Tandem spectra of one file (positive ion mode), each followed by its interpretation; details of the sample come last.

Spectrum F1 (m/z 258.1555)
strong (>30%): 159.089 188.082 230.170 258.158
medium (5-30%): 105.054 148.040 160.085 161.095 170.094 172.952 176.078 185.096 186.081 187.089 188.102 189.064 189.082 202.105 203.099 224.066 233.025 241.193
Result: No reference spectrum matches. No formula scored well. It comes off at 2.2 min.

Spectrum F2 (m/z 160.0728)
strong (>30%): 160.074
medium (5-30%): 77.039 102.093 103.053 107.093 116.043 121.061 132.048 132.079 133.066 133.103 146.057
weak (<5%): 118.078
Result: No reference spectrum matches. No formula scored well. Mass differences fit CO to 132.079. It comes off at 2.2 min.

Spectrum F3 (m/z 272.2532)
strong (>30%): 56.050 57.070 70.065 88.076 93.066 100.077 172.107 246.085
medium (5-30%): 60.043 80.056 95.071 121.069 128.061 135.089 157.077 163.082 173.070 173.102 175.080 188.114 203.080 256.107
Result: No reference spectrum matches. No formula scored well. By mass alone: 70.065 C4H8N+, 60.043 C2H6NO+, 57.070 C4H9+, 56.050 C3H6N+. Possible markers: 70.065 (proline immonium). It comes off at 2.2 min.

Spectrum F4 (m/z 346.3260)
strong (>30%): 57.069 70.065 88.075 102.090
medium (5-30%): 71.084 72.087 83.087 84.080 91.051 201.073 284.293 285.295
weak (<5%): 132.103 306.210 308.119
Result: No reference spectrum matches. No formula scored well. By mass alone: 88.075 C4H10NO+, 84.080 C5H10N+, 71.084 C5H11+, 70.065 C4H8N+, 57.069 C4H9+. Possible markers: 70.065 (proline immonium). It comes off at 2.2 min.

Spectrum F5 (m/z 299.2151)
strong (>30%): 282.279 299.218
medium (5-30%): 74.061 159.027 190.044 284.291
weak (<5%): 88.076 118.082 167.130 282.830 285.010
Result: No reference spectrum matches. No formula scored well. By mass alone: 88.076 C4H10NO+, 74.061 C3H8NO+. It comes off at 2.3 min.

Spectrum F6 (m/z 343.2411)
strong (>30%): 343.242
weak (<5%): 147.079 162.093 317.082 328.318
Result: Ion formula C17H36NaO5+; adduct and structure open. Another ion of the same compound would help confirm this. It comes off at 2.3 min.

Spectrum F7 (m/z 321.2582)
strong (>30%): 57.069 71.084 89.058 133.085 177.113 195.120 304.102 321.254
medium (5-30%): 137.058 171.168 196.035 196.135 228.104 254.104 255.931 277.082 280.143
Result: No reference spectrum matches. No formula scored well. By mass alone: 89.058 C4H9O2+, 71.084 C5H11+, 57.069 C4H9+. Possible markers: 89.058 (polyethylene glycol unit). It comes off at 2.3 min.

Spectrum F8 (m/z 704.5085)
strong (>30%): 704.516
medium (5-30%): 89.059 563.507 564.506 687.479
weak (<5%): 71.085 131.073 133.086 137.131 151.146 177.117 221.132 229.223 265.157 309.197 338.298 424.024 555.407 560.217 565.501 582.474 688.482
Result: Tentative composition C34H74NO13+. A better scan would help confirm this. It comes off at 2.3 min.

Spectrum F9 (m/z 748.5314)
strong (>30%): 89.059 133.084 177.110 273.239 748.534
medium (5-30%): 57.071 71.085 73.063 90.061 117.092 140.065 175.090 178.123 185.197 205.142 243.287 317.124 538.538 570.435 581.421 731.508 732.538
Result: Tentative composition C36H78NO14+. A better scan would help confirm this. It comes off at 2.3 min.
Possible structures for C36H74O14 [M+NH4]+ (probability): CCCCCCCCCCOCCOCCOCCOCCOCCOCCOCCOCCOCCOCCOCCOCCOCCO: 22% | not listed: 78%
Assigned peaks: 748.534 precursor | 731.508 C36H75O14+ (NH3 lost) | 205.142 C10H21O4+ | 178.123 C11H16NO+ | 177.110 C8H17O4+ | 133.084 C6H13O3+ | 89.059 C4H9O2+ | 71.085 C5H11+ | 57.071 C4H9+

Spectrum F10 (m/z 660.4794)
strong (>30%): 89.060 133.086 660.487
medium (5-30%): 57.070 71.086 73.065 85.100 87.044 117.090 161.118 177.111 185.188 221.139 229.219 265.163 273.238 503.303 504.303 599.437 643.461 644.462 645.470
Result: Tentatively CCCCCCCCCCOCCOCCOCCOCCOCCOCCOCCOCCOCCOCCOCCO or a related isomer (C32H66O12, [M+NH4]+). Class: Organooxygen compounds. It comes off at 2.3 min.
Possible structures for C32H66O12 [M+NH4]+ (probability): CCCCCCCCCCOCCOCCOCCOCCOCCOCCOCCOCCOCCOCCOCCO: 56% | not listed: 44%
Assigned peaks: 660.487 precursor | 644.462 C31H66NO12+ (CH4 lost) | 643.461 C32H67O12+ (NH3 lost) | 599.437 C30H63O11+ (C2H7NO lost) | 504.303 C21H46NO12+ | 503.303 C22H47O12+ | 265.163 C12H25O6+ | 221.139 C10H21O5+ | 185.188 C12H25O+ | 177.111 C8H17O4+ | 161.118 C8H17O3+ | 133.086 C6H13O3+ | 117.090 C6H13O2+ | 89.060 C4H9O2+ | 87.044 C4H7O2+ | 85.100 C6H13+ | 73.065 C4H9O+ | 71.086 C5H11+ | 57.070 C4H9+

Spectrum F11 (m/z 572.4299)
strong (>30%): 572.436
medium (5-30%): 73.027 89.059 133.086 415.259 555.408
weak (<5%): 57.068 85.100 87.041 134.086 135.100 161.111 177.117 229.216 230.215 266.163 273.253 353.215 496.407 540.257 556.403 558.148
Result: Ion C28H62NO10+, likely [M+NH4]+ of C28H58O10; structure open. A better scan would help confirm this. It comes off at 2.3 min.
Possible structures for C28H58O10 [M+NH4]+ (probability): CCCCCCCCCCOCCOCCOCCOCCOCCOCCOCCOCCOCCO: 39% | CC(C)CCCCCCCOCCOCCOCCOCCOCCOCCOCCOCCOCCO: 3% | not listed: 58%
Assigned peaks: 572.436 precursor | 556.403 C27H58NO10+ (CH4 lost) | 555.408 C28H59O10+ (NH3 lost) | 229.216 C14H29O2+ | 135.100 C6H15O3+ | 133.086 C6H13O3+ | 89.059 C4H9O2+ | 85.100 C6H13+ | 73.027 C3H5O2+ | 57.068 C4H9+

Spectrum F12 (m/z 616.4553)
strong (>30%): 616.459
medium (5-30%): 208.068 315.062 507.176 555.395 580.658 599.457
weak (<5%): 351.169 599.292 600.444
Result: Tentative composition C30H66NO11+. A better scan would help confirm this. It comes off at 2.3 min.

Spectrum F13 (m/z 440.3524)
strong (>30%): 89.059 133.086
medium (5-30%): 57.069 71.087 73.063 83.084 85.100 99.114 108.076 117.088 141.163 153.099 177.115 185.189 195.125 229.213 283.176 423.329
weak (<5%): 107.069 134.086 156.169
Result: Tentatively CCCCCCCCCCOCCOCCOCCOCCOCCOCCO or a related isomer (C22H46O7, [M+NH4]+). It comes off at 2.4 min.
Possible structures for C22H46O7 [M+NH4]+ (probability): CCCCCCCCCCOCCOCCOCCOCCOCCOCCO: 62% | CC(C)CCCCCCCOCCOCCOCCOCCOCCOCCO: 6% | not listed: 32%
Assigned peaks: 423.329 C22H47O7+ (NH3 lost) | 283.176 C12H27O7+ | 229.213 C14H29O2+ | 185.189 C12H25O+ | 141.163 C10H21+ | 133.086 C6H13O3+ | 107.069 C4H11O3+ | 89.059 C4H9O2+ | 85.100 C6H13+ | 83.084 C6H11+ | 73.063 C4H9O+ | 71.087 C5H11+ | 57.069 C4H9+

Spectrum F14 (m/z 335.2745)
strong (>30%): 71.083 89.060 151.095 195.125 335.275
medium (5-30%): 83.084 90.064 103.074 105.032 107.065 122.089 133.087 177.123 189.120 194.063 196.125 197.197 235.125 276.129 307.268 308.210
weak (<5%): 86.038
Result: Ion formula C18H39O5+; adduct and structure open. A better scan would help confirm this. It comes off at 2.4 min.

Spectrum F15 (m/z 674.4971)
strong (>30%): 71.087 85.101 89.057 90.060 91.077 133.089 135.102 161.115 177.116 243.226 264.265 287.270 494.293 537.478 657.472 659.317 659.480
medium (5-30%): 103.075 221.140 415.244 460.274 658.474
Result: Tentative composition C33H72NO12+. A better scan would help confirm this. It comes off at 2.4 min.
Assigned peaks: 657.472 C33H69O12+ (NH3 lost) | 460.274 C19H42NO11+ | 287.270 C21H35+ | 264.265 C18H34N+ | 135.102 C6H15O3+ | 103.075 C5H11O2+ | 85.101 C6H13+

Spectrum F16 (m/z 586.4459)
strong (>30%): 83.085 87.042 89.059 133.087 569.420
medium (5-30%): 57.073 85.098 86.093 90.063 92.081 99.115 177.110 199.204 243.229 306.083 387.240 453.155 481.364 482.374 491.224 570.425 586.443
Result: Tentative composition C29H64NO10+. It comes off at 2.5 min.
Assigned peaks: 569.420 C29H61O10+ (NH3 lost) | 243.229 C15H31O2+ | 199.204 C13H27O+ | 177.110 C8H17O4+ | 99.115 C7H15+ | 89.059 C4H9O2+ | 83.085 C6H11+

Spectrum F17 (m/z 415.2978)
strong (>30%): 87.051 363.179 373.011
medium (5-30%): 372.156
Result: Tentative composition C21H44NaO6+. Another ion of the same compound would help confirm this. It comes off at 2.5 min.

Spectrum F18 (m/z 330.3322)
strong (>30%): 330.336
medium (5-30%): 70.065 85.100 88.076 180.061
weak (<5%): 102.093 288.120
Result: Tentative composition C20H44NO2+. A better scan would help confirm this. It comes off at 2.5 min.
Assigned peaks: 330.336 precursor | 85.100 C6H13+

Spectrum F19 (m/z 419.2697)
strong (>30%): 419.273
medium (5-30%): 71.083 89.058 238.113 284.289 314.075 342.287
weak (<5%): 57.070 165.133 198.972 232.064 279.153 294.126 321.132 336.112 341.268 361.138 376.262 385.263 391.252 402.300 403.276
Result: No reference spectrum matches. No formula scored well. Mass differences fit HNCO to 376.262. By mass alone: 57.070 C4H9+. It comes off at 2.6 min.

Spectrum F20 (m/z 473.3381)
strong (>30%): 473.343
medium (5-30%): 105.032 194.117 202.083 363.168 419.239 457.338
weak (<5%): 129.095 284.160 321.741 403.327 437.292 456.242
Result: Tentative composition C24H50NaO7+. Another ion of the same compound would help confirm this. It comes off at 2.6 min.

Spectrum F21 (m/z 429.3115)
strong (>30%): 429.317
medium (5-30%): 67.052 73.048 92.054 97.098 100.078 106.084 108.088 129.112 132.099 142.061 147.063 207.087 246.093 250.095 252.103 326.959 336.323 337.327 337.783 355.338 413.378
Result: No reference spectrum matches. No formula scored well. By mass alone: 129.112 C5H13N4+. It comes off at 2.6 min.

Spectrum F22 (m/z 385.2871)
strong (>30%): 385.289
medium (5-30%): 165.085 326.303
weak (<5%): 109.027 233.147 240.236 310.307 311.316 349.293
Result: Tentative composition C20H42NaO5+. Another ion of the same compound would help confirm this. It comes off at 2.7 min.

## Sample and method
Species: Antarctic bacteria
MS platform: Agilent QTOF
Treatment: untreated control
Medium: M2
Project: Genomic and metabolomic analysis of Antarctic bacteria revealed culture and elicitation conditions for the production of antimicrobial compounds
